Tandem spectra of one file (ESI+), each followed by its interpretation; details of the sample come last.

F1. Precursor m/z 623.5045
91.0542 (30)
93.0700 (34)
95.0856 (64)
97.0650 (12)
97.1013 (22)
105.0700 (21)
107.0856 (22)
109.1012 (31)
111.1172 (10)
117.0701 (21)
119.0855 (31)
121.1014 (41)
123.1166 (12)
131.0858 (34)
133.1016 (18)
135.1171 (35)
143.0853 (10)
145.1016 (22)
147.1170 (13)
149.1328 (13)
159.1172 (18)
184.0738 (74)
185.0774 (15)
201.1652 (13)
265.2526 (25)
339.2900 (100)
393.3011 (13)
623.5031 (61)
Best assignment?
Formula candidates: C41H67O4+ (score 0.86, explains 97%). Under C41H67O4+: assigned ions: 393.3011 C24H41O4+, 339.2900 C21H39O3+, 265.2526 C18H33O+, 201.1652 C15H21+, 159.1172 C12H15+, 149.1328 C11H17+, 147.1170 C11H15+, 145.1016 C11H13+, 143.0853 C11H11+, 135.1171 C10H15+, 133.1016 C10H13+, 131.0858 C10H11+, 123.1166 C9H15+, 121.1014 C9H13+, 119.0855 C9H11+, 117.0701 C9H9+, 111.1172 C8H15+, 109.1012 C8H13+, 107.0856 C8H11+, 105.0700 C8H9+, 97.1013 C7H13+, 97.0650 C6H9O+, 95.0856 C7H11+, 93.0700 C7H9+, 91.0542 C7H7+. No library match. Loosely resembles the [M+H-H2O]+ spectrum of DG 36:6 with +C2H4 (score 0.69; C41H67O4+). Retention 14.3 min.

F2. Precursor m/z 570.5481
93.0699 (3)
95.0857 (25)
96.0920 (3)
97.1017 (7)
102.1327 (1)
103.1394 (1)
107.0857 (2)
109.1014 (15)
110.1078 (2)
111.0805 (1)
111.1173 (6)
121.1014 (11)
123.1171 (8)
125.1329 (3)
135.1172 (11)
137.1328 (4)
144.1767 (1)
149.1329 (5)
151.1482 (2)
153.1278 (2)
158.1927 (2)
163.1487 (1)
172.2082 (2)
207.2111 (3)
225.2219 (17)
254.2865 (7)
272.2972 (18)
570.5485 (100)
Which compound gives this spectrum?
Fragments with one fitting formula: 163.1487 C12H19+, 153.1278 C10H17O+, 151.1482 C11H19+, 149.1329 C11H17+, 137.1328 C10H17+, 135.1172 C10H15+, 125.1329 C9H17+, 123.1171 C9H15+, 121.1014 C9H13+, 111.1173 C8H15+, 109.1014 C8H13+, 107.0857 C8H11+, 97.1017 C7H13+, 95.0857 C7H11+, 93.0699 C7H9+. Formula: undetermined. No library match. Retention 14.5 min.

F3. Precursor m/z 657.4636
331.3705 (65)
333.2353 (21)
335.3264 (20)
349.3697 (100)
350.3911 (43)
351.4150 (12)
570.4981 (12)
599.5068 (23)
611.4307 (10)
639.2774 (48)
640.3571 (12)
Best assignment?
Ion formula C42H61N2O4+; adduct and structure open. Another ion of the same compound would help confirm this. Retention 14.6 min.

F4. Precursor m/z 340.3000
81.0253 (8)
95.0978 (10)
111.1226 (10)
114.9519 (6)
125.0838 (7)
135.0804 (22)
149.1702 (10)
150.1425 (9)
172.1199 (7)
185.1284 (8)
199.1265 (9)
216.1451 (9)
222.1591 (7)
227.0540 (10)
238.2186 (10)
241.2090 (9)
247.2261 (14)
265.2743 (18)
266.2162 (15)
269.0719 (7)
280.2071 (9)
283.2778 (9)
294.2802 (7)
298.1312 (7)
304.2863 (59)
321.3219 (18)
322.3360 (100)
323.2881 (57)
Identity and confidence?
Fragments with one fitting formula: 135.0804 C9H11O+. Formula: undetermined. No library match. Retention 14.6 min.

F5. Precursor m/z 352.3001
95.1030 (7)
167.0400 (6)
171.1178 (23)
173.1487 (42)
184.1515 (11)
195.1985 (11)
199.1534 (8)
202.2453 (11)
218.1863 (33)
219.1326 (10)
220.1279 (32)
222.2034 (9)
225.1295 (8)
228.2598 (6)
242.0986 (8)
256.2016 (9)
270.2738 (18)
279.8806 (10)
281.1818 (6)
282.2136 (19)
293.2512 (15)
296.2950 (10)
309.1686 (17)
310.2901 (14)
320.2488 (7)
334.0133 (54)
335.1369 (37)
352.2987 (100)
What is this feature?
Precursor loses C2H2O to 310.2901. Fragments with one fitting formula: 171.1178 C13H15+. Formula: undetermined. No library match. Retention 14.7 min.

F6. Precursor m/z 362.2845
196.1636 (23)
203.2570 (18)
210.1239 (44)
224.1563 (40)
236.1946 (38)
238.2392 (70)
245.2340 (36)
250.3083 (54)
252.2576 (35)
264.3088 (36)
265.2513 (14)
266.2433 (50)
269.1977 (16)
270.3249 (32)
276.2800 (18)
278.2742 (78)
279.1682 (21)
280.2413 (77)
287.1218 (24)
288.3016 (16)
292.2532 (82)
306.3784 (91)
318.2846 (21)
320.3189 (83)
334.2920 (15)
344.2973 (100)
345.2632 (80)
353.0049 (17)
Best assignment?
Ion formula C26H36N+; adduct and structure open. A better scan would help confirm this. Some main peaks are unassigned, so the spectrum may be mixed. Retention 14.7 min.

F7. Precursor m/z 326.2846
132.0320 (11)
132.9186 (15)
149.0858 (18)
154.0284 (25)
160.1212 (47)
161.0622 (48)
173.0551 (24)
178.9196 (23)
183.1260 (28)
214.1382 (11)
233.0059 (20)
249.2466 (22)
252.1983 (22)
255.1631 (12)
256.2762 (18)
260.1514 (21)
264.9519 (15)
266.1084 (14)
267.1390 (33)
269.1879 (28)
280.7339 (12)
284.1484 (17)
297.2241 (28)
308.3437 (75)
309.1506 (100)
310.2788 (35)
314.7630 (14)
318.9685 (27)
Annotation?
Formula: undetermined. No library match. Retention 14.7 min.

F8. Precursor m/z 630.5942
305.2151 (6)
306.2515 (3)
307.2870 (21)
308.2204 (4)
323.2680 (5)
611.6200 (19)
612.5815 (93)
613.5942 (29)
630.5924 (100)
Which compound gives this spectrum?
Tentative composition C40H76N3O2+. Retention 14.7 min.
Candidates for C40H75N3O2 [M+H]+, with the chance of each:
Prosopilosine, CC1NC(CCCCCCCCCCC2=CC(CCCCCCCCCCC3CCC(O)C(C)N3)C3CCCN3C2)CCC1O 0.31
not listed 0.69
Assigned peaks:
630.5924 = C40H76N3O2+ (precursor)
613.5942 = C40H75N3O+•
612.5815 = C40H74N3O+ (loss of H2O)

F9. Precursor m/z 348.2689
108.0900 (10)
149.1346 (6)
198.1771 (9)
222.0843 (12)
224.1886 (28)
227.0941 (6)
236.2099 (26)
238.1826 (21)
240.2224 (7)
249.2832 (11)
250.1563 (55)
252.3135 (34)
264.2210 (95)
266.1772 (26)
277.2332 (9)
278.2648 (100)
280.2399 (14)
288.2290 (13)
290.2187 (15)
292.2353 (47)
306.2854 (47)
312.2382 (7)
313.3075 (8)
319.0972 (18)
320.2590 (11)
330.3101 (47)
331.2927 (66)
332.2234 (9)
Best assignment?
Ion formula C25H34N+; adduct and structure open. A better scan would help confirm this. Some main peaks are unassigned, so the spectrum may be mixed. Retention 14.7 min.

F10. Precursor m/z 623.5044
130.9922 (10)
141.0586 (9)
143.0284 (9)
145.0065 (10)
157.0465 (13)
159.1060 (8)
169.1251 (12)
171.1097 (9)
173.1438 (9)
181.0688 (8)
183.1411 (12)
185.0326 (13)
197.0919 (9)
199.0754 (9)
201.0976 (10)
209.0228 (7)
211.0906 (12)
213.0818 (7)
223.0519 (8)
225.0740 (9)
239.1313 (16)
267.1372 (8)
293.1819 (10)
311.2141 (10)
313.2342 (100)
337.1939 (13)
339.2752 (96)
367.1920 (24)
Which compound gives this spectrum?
Ion formula C41H67O4+; adduct and structure open. A better scan would help confirm this. Some main peaks are unassigned, so the spectrum may be mixed. Retention 15.0 min.

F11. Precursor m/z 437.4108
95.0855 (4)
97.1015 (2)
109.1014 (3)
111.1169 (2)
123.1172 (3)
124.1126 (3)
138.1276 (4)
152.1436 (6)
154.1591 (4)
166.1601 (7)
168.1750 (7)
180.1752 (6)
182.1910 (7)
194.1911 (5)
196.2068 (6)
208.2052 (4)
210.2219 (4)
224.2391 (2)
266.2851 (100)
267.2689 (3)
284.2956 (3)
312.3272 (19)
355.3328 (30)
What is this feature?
Tentative composition C27H53N2O2+. Retention 15.0 min.
Assigned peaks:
355.3328 = C21H43N2O2+ (loss of C6H10)
312.3272 = C20H42NO+ (loss of C7H11NO)
266.2851 = C18H36N+ (loss of C9H17NO2)
196.2068 = C13H26N+
194.1911 = C13H24N+
182.1910 = C12H24N+
180.1752 = C12H22N+
168.1750 = C11H22N+
166.1601 = C11H20N+
152.1436 = C10H18N+
138.1276 = C9H16N+
95.0855 = C7H11+

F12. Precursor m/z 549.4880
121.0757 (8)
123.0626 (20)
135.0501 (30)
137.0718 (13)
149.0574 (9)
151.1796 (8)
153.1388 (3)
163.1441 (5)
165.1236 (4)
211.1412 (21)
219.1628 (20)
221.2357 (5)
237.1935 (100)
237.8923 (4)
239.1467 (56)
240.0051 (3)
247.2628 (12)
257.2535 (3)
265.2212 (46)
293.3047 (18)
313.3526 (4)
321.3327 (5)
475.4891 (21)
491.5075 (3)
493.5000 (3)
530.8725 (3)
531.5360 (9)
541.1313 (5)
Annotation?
Ion formula C35H65O4+; adduct and structure open. A better scan would help confirm this. Some main peaks are unassigned, so the spectrum may be mixed. Retention 15.1 min.

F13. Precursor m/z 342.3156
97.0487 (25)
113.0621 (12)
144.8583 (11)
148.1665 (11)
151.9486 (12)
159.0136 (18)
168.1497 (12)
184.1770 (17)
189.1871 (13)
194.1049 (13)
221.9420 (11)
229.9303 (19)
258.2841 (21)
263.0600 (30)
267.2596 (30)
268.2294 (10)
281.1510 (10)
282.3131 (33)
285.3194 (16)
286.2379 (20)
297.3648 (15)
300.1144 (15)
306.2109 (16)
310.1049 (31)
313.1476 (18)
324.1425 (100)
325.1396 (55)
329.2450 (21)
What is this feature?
Formula: undetermined. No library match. Retention 15.2 min.

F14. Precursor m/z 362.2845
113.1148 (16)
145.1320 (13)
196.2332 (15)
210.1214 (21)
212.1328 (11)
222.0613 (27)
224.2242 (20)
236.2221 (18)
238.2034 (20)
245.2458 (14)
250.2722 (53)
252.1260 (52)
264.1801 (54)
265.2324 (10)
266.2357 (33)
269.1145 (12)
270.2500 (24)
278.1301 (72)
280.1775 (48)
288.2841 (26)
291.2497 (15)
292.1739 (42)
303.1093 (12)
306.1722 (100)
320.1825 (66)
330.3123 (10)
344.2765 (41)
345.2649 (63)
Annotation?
Precursor loses C2H2O3 to 288.2841. Formula: undetermined. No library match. Retention 15.2 min.

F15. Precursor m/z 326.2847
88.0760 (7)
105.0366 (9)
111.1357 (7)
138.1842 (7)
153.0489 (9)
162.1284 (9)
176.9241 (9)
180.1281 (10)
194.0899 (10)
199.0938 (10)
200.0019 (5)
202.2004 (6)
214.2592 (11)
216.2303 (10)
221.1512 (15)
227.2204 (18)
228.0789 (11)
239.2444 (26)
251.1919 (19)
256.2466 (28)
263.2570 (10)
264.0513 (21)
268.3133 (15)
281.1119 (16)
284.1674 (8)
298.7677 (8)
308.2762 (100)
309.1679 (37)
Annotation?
Fragments with one fitting formula: 162.1284 C11H16N+, 88.0760 C4H10NO+. Formula: undetermined. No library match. Retention 15.2 min.

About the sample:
Sample origin: Homo sapiens
MS platform: LTQ Orbitrap Velos
Preparation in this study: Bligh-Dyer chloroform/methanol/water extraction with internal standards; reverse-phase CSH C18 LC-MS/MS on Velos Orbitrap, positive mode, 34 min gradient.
Strain: HEK293T-ACE2
Material: cells
Treatment: SARS-CoV-2 infection (USA-WA1/2020)
Dataset: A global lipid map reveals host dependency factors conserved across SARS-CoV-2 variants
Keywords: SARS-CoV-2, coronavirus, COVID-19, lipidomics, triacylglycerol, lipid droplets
